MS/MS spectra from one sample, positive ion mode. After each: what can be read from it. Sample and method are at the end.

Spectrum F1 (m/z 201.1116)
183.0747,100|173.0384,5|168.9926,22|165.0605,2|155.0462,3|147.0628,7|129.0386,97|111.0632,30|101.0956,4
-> Tentative composition C10H17O4+. A better scan would help confirm this. Much of the strong signal is not assigned to this ion. Retention time: 65 s.

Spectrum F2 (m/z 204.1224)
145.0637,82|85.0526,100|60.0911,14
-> Ion formula C9H18NO4+; adduct and structure open. A better scan would help confirm this. (p = 0.95). Retention time: 140 s.

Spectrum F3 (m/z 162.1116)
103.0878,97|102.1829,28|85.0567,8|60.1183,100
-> Tentative composition C7H16NO3+. A better scan would help confirm this. Much of the strong signal is not assigned to this ion. Retention time: 114 s.

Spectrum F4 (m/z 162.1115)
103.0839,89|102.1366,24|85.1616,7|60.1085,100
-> Tentative composition C7H16NO3+. A better scan would help confirm this. Much of the strong signal is not assigned to this ion. Retention time: 116 s.

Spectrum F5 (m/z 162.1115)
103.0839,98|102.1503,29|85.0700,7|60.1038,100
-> Tentative composition C7H16NO3+. A better scan would help confirm this. Much of the strong signal is not assigned to this ion. Retention time: 120 s.

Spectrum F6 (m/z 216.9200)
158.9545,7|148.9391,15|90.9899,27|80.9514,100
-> Reads as inorganic or metal-containing ion. A better scan would help confirm this. (p = 0.78). Retention time: 105 s.

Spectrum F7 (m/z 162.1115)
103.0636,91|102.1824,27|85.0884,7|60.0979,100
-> Tentative composition C7H16NO3+. A better scan would help confirm this. Much of the strong signal is not assigned to this ion. Retention time: 112 s.

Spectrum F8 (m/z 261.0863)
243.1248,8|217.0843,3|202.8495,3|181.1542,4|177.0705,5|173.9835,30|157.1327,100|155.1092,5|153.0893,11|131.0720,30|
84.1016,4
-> Likely 4-(2-Hydroxyethyl)-1-piperazineethanesulfonic acid, O=S(=O)(O)CCN1CCN(CCO)CC1 (C8H18N2O4S, [M+Na]+). Class: Diazinanes. A better scan would help confirm this. (p = 0.86). Retention time: 108 s.
Possible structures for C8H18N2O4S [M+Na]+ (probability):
4-(2-Hydroxyethyl)-1-piperazineethanesulfonic acid, O=S(=O)(O)CCN1CCN(CCO)CC1 (0.86)
not listed (0.14)
Fragment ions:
m/z 177.0705 C6H13N2O2S+
m/z 173.9835 C3H5NNaO4S+
m/z 157.1327 C8H17N2O+ (piece *CCN1CCN(CCO)CC1)
m/z 153.0893 C7H14NaO2+

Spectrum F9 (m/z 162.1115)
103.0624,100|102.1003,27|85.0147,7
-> Tentative composition C7H16NO3+. A better scan would help confirm this. (p = 0.81). Retention time: 128 s.

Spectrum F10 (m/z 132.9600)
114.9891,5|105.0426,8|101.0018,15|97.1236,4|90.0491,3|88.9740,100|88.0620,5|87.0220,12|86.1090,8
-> Reads as inorganic or metal-containing ion. A better scan would help confirm this. (p = 0.78). Retention time: 46 s.

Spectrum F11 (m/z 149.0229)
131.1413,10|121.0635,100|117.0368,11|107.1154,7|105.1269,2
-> Tentative composition C8H5O3+. A better scan would help confirm this. Much of the strong signal is not assigned to this ion. Retention time: 68 s.

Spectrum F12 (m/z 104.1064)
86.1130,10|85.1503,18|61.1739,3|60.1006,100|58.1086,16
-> Tentative composition C5H14NO+. Much of the strong signal is not assigned to this ion. Retention time: 112 s.

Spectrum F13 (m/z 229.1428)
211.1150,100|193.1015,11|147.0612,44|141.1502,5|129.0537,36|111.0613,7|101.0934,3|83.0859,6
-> Ion formula C12H21O4+; adduct and structure open. A better scan would help confirm this. Much of the strong signal is not assigned to this ion. Retention time: 64 s.

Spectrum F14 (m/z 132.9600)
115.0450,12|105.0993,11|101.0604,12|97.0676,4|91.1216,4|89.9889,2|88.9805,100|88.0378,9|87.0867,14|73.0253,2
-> Reads as inorganic or metal-containing ion. A better scan would help confirm this. (p = 0.78). Retention time: 78 s.

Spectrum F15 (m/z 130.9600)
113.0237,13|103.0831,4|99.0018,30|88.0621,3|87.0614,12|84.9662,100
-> Reads as inorganic or metal-containing ion. A better scan would help confirm this. (p = 0.78). Retention time: 88 s.

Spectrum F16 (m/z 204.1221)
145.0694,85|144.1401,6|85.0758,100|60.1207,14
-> Ion formula C9H18NO4+; adduct and structure open. A better scan would help confirm this. Much of the strong signal is not assigned to this ion. Retention time: 118 s.

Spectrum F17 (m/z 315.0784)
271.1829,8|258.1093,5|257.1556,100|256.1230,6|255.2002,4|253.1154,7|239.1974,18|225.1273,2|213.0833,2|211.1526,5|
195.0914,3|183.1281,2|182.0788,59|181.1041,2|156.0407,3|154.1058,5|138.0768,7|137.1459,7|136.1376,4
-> Tentative composition C10H16N2NaO8+. A better scan would help confirm this. Much of the strong signal is not assigned to this ion. Retention time: 119 s.

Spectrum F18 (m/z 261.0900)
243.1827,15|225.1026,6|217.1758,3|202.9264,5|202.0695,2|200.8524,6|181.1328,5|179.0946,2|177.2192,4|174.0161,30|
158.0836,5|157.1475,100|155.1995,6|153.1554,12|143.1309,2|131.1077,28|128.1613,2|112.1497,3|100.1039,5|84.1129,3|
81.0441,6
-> Tentative composition C8H18N2NaO4S+. A better scan would help confirm this. Much of the strong signal is not assigned to this ion. Retention time: 113 s.

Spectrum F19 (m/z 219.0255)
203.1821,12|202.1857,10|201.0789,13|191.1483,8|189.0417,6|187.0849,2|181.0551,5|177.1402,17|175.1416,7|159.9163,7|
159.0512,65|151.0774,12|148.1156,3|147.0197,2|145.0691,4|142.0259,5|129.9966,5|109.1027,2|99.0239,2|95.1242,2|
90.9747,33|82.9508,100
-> Reads as inorganic or metal-containing ion. A better scan would help confirm this. (p = 0.76). Retention time: 121 s.

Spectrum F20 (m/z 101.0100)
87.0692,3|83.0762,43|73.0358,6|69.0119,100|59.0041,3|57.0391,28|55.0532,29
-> Reads as inorganic or metal-containing ion. A better scan would help confirm this. (p = 0.78). Retention time: 88 s.

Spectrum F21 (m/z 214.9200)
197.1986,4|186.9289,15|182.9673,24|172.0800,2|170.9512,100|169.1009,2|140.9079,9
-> Reads as inorganic or metal-containing ion. A better scan would help confirm this. (p = 0.78). Retention time: 95 s.

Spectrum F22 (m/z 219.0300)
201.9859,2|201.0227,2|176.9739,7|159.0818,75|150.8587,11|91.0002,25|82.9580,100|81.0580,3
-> Reads as inorganic or metal-containing ion. A better scan would help confirm this. (p = 0.78). Retention time: 106 s.

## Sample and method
Source: Homo sapiens
Instrument: LTQ Orbitrap Velos (Thermo Scientific)
Material: maternal plasma
Title: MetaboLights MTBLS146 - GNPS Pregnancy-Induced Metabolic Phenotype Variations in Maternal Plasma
